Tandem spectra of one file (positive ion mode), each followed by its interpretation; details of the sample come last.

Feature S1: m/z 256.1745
89.0607 14%
133.0847 23%
133.9417 5%
239.1492 100% <C10H23O6+ loss of NH3>
240.1498 17%
ID: Likely pentaethylene glycol, OCCOCCOCCOCCOCCO (C10H22O6, [M+NH4]+). A better scan would help confirm this. Estimated probability 0.80. It comes off at 1.7 min.
Candidates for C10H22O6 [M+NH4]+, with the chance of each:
  80% pentaethylene glycol, OCCOCCOCCOCCOCCO
  20% other

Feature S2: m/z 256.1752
89.0595 25% <C4H9O2+ (*CCOCCO)>
133.0844 24%
151.0950 5%
177.1137 6%
239.1479 100% <C10H23O6+ loss of NH3>
240.1540 11%
ID: Likely pentaethylene glycol, OCCOCCOCCOCCOCCO (C10H22O6, [M+NH4]+). A better scan would help confirm this. Estimated probability 0.82. It comes off at 1.7 min.
Candidates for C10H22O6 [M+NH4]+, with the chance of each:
  82% pentaethylene glycol, OCCOCCOCCOCCOCCO
  18% other

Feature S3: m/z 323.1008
145.0159 8%
189.0294 8% <C9H5N2O3+>
207.0526 37% <C10H9NO4+•>
210.9396 11%
212.9045 9%
251.0818 11% <C15H11N2O2+ loss of C3H4O2>
277.0964 100% <C17H13N2O2+ loss of CH2O2>
279.0930 9%
295.1150 17%
298.8907 10%
ID: Tentative composition C18H15N2O4+. A better scan would help confirm this. Estimated probability 0.69. It comes off at 1.7 min.

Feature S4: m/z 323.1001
145.0150 15%
189.0471 20%
207.0511 30% <C10H9NO4+•>
251.0761 21%
253.0608 9%
261.0443 9%
277.0949 100% <C10H18N2O5P+ loss of CH2O2>
278.1212 12%
288.9337 10%
296.1198 20%
ID: Likely CC(C)(C)c1onc(OCP(=O)(O)O)c1CC(N)C(=O)O (C11H19N2O7P, [M+H]+). Estimated probability 0.71. It comes off at 1.7 min.
Candidates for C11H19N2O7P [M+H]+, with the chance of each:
  71% CC(C)(C)c1onc(OCP(=O)(O)O)c1CC(N)C(=O)O
  29% other

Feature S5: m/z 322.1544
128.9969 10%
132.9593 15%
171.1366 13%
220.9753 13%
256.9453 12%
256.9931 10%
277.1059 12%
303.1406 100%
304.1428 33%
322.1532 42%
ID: Tentative composition C19H20N3O2+. A better scan would help confirm this. It comes off at 1.9 min.

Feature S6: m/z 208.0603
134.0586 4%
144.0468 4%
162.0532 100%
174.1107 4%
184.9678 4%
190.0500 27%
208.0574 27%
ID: The ion is C10H10NO4+. A better scan would help confirm this. It comes off at 2.0 min.

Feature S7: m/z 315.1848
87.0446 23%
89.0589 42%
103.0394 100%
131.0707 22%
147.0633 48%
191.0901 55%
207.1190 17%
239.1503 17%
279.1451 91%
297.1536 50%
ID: Small ions: 103.0394 C4H7O3+, 89.0589 C4H9O2+, 87.0446 C4H7O2+. Often a marker: 89.0589 (polyethylene glycol unit); isomers are possible. It comes off at 2.1 min.

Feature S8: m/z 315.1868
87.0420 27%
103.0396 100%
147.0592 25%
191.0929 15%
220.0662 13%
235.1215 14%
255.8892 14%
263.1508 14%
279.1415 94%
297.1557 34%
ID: Small ions: 103.0396 C4H7O3+. It comes off at 2.1 min.

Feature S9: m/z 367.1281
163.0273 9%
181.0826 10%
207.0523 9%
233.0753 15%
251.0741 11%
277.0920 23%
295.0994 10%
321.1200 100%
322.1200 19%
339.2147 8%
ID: Tentative composition C20H19N2O5+. A better scan would help confirm this. It comes off at 2.1 min.

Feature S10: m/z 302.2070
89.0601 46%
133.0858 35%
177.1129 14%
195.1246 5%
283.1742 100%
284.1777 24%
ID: Probably not a sample metabolite as such: magnesium adduct ion, MgC16H31O2Na+. Estimated probability 0.53. It comes off at 2.1 min.

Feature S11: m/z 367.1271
145.0148 5%
181.0354 4%
189.0444 13%
207.0531 11% <C10H9NO4+•>
251.0807 22% <C15H11N2O2+>
277.0962 10% <C17H13N2O2+ loss of C3H6O3>
321.1225 100% <C19H17N2O3+ loss of CH2O2>
322.1243 17%
ID: Tentative composition C20H19N2O5+. A better scan would help confirm this. Estimated probability 0.81. It comes off at 2.1 min.

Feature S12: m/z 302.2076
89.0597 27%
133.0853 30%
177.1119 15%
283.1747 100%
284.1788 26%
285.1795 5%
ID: Probably not a sample metabolite as such: magnesium adduct ion, MgC16H31O2Na+. Estimated probability 0.53. It comes off at 2.1 min.

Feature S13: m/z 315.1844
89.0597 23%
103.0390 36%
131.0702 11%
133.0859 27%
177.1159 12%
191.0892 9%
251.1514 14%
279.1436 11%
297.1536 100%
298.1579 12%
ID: Probably not a sample metabolite as such: magnesium adduct ion, MgC15H31O3S+. Estimated probability 0.50. It comes off at 2.1 min.

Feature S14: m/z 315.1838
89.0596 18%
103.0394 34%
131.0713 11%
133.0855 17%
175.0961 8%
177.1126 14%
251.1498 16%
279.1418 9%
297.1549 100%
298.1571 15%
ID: Probably not a sample metabolite as such: magnesium adduct ion, MgC15H31O3S+. Estimated probability 0.50. It comes off at 2.1 min.

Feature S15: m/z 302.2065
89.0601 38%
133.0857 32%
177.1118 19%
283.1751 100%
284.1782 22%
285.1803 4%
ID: Probably not a sample metabolite as such: magnesium adduct ion, MgC16H31O2Na+. Estimated probability 0.53. It comes off at 2.1 min.

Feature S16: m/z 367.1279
163.0259 9%
189.0446 13%
207.0590 11%
233.0706 8% <C15H9N2O+>
251.0790 23% <C12H13NO5+•>
277.0938 35% <C14H15NO5+•>
278.1005 8% <C14H16NO5+ loss of C6H3N>
321.1220 100% <C19H17N2O3+ loss of CH2O2>
322.1305 12% <C19H18N2O3+•>
365.1851 7%
ID: Tentative composition C20H19N2O5+. A better scan would help confirm this. Estimated probability 0.90. It comes off at 2.1 min.

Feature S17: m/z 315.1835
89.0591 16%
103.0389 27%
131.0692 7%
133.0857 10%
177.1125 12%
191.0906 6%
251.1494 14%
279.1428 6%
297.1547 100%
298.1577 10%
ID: Probably not a sample metabolite as such: magnesium adduct ion, MgC15H31O3S+. Estimated probability 0.50. It comes off at 2.1 min.

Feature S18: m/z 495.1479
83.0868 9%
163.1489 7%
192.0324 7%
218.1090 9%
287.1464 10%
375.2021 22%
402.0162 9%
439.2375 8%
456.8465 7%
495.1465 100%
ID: Tentative composition C19H28KN4O9+. This ion alone may not settle the call. It comes off at 2.3 min.

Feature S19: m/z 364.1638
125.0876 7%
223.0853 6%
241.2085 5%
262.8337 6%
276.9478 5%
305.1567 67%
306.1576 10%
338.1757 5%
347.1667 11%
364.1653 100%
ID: The ion is C21H22N3O3+. A better scan would help confirm this. It comes off at 2.4 min.

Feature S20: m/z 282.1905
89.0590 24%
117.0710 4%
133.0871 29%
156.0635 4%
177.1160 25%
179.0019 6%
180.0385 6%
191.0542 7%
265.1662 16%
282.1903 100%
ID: The ion is C12H28NO6+. A better scan would help confirm this. It comes off at 2.4 min.

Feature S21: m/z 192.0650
128.0503 5%
146.0590 100% <C9H8NO+ loss of CH2O2>
147.0593 7%
174.0539 33% <C10H8NO2+ loss of H2O>
192.0669 20% <C10H10NO3+ precursor>
ID: Likely (2-oxo-2,3-dihydro-1H-indol-3-yl)acetic acid, O=C(O)CC1C(O)=Nc2ccccc21 (C10H9NO3, [M+H]+). Likely class: Indoles and derivatives. Estimated probability 0.78. It comes off at 2.4 min.
Candidates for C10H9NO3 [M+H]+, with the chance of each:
  78% (2-oxo-2,3-dihydro-1H-indol-3-yl)acetic acid, O=C(O)CC1C(O)=Nc2ccccc21
  3% 4-hydroxy-1,2-dihydroquinoline-2-carboxylic acid, O=C(O)C1C=C(O)c2ccccc2N1
  19% other

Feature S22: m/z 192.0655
146.0593 100% <C9H8NO+ loss of CH2O2>
147.0599 9%
174.0542 40% <C10H8NO2+ loss of H2O>
192.0669 15% <C10H10NO3+ precursor>
ID: Likely (2-oxo-2,3-dihydro-1H-indol-3-yl)acetic acid, O=C(O)CC1C(O)=Nc2ccccc21 (C10H9NO3, [M+H]+). Estimated probability 0.78. It comes off at 2.4 min.
Candidates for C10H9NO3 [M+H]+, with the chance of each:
  78% (2-oxo-2,3-dihydro-1H-indol-3-yl)acetic acid, O=C(O)CC1C(O)=Nc2ccccc21
  3% 4-hydroxy-1,2-dihydroquinoline-2-carboxylic acid, O=C(O)C1C=C(O)c2ccccc2N1
  19% other

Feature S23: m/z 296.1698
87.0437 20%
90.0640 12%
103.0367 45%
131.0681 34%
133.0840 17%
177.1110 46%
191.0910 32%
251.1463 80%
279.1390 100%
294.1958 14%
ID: Tentative composition C15H23N2O4+. The selected precursor is its M+1 isotope peak. It comes off at 2.4 min.

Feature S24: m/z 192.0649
128.0524 10%
132.0436 10% <C8H6NO+ loss of C2H4O2>
146.0603 100% <C9H8NO+ loss of CH2O2>
168.9798 14%
174.0583 30%
175.0599 5%
178.0019 9%
179.0329 5%
181.0802 5%
192.0628 14%
ID: Tentatively (2-oxo-2,3-dihydro-1H-indol-3-yl)acetic acid, O=C(O)CC1C(O)=Nc2ccccc21 (C10H9NO3, [M+H]+). A better scan would help confirm this. Estimated probability 0.57. It comes off at 2.4 min.
Candidates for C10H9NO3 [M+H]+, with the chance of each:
  57% (2-oxo-2,3-dihydro-1H-indol-3-yl)acetic acid, O=C(O)CC1C(O)=Nc2ccccc21
  4% 5-hydroxyindole-3-acetic acid, O=C(O)Cc1c[nH]c2ccc(O)cc12
  39% other

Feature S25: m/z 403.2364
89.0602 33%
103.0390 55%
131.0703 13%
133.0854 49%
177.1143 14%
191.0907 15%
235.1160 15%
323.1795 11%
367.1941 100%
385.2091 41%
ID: Likely metal adduct ion. Estimated probability 0.55. It comes off at 2.4 min.

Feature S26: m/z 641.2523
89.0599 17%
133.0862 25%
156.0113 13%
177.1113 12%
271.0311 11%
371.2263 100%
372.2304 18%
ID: Small ions: 89.0599 C4H9O2+. Often a marker: 89.0599 (polyethylene glycol unit); isomers are possible. It comes off at 2.5 min.

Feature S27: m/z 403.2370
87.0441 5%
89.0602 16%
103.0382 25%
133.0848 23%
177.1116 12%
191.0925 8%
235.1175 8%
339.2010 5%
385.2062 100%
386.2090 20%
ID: Probably not a sample metabolite as such: magnesium adduct ion, MgC14H36N4O6Na+. Estimated probability 0.73. It comes off at 2.5 min.

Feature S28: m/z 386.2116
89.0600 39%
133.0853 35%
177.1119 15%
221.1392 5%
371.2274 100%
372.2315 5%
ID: Probably not a sample metabolite as such: magnesium adduct ion, MgC13H34N2O9+. A better scan would help confirm this. Estimated probability 0.64. It comes off at 2.5 min.

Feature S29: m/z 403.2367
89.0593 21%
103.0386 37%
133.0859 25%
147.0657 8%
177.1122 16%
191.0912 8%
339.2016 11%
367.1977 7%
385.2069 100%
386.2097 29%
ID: Probably not a sample metabolite as such: magnesium adduct ion, MgC14H36N4O6Na+. Estimated probability 0.73. It comes off at 2.5 min.

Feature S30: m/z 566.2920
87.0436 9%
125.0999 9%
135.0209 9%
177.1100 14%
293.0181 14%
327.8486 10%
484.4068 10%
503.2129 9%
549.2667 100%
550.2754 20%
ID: Neutral losses: NH3 to 549.2667. Small ions: 87.0436 C4H7O2+. It comes off at 2.5 min.

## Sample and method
Organism or sample type: Homo sapiens
Acquired on: maXis
Study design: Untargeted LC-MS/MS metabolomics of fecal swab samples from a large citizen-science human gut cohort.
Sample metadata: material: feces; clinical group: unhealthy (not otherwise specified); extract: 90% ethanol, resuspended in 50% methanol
Study: AmericanGut3K dataset
